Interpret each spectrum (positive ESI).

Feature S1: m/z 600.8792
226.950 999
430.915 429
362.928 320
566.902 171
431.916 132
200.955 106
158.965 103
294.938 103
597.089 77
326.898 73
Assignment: Reads as inorganic or metal-containing ion. This scan alone may not settle the call. Retention time: 11.5 min.

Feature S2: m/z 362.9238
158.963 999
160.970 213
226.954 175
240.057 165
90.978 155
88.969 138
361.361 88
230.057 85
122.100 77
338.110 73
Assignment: Reads as inorganic or metal-containing ion. This scan alone may not settle the call. Retention time: 11.6 min.

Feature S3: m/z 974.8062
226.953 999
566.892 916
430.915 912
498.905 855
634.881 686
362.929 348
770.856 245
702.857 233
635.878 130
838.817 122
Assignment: Likely salt cluster ion: C14H14O28Na15+. This scan alone may not settle the call. Retention time: 11.6 min.

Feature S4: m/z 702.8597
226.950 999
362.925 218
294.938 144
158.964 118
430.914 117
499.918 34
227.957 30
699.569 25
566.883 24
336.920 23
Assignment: Likely salt cluster ion: C7H14O21P2Na9+. This scan alone may not settle the call. Retention time: 11.9 min.

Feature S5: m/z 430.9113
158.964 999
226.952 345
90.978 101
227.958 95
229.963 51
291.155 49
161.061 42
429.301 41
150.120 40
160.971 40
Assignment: Likely salt cluster ion: C6O6F9Na4+. Retention time: 11.9 min.

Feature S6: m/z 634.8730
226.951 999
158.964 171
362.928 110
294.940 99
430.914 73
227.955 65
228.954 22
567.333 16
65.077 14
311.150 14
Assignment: Reads as inorganic or metal-containing ion. Retention time: 11.9 min.

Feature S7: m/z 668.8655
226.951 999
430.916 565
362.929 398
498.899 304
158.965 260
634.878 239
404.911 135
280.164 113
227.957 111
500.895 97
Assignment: Reads as inorganic or metal-containing ion. Retention time: 11.9 min.

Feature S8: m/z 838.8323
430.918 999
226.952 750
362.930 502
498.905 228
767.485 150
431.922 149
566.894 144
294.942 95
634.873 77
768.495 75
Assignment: Likely salt cluster ion: C12H12O24Na13+. Retention time: 11.9 min.

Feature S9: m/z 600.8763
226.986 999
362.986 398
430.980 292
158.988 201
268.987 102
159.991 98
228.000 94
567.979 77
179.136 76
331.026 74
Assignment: Reads as inorganic or metal-containing ion. This scan alone may not settle the call. Retention time: 12.1 min.

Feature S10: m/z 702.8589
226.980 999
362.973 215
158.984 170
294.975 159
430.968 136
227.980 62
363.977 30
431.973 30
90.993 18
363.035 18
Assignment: Likely salt cluster ion: C10H6O16F6Na9+. This scan alone may not settle the call. Retention time: 12.4 min.

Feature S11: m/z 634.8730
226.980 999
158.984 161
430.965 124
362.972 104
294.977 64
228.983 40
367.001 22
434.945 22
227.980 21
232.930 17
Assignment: Reads as inorganic or metal-containing ion. This scan alone may not settle the call. Retention time: 12.4 min.

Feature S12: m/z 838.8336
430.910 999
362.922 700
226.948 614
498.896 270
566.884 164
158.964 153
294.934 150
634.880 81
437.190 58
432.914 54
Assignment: Likely salt cluster ion: C9H8O17F12P2Na7+. Retention time: 12.5 min.

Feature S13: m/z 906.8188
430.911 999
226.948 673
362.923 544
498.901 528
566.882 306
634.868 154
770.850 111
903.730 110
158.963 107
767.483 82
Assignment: Likely salt cluster ion: C13H13O26Na14+. Retention time: 12.5 min.

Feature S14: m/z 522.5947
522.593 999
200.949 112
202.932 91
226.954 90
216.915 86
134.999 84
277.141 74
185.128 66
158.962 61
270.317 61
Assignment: Best ion formula, uncertain: C36H76N+. This scan alone may not settle the call. Retention time: 12.5 min.

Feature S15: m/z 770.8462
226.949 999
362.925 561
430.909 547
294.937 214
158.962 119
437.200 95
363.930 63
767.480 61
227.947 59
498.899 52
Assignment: Likely salt cluster ion: C11H7O18F6Na10+. Retention time: 12.5 min.

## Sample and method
Species named by the depositors: Scleractinia
MS platform: maXis
Preparation in this study: Scrapings from ARMS units extracted and analysed by LC-MS/MS on a Bruker maXis qTOF.
Setting: coral reef with pH gradient, Papua New Guinea
Method: maXis qTOF LC-MS
Material: ARMS unit scrapings
Title: Papua New Guinea pH gradient ARMS
Keywords: marine, coral, ARMS
MassIVE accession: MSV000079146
